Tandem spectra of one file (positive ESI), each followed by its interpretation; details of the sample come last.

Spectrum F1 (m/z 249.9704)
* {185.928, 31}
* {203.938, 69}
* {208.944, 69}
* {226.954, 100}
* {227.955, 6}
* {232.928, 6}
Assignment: Likely inorganic or metal-containing ion. Confidence 0.80. Retention time: 0.3 min.

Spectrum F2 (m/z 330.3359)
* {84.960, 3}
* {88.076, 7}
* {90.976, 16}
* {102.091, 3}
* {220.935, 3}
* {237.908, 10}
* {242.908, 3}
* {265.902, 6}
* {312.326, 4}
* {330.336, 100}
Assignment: Ion formula C20H44NO2+; adduct and structure open. Retention time: 6.8 min.

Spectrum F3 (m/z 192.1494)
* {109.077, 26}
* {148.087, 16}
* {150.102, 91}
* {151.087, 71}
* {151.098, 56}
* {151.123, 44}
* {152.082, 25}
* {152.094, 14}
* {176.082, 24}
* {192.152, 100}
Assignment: Ion formula probably C11H18N3+. Retention time: 11.1 min.

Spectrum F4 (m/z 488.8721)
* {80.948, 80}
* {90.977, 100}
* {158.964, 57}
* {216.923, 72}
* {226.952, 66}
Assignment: Likely inorganic or metal-containing ion. Confidence 0.80. Retention time: 11.8 min.

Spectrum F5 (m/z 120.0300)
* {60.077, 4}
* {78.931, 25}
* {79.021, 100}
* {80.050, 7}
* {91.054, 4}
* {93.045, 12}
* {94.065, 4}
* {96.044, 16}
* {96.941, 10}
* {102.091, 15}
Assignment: Not annotated. Retention time: 11.9 min.

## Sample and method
Instrument: Q Exactive
Method: C18 RP-UHPLC positive, Q Exactive
Run type: blank
Study: cheese cultures - Jan 2018
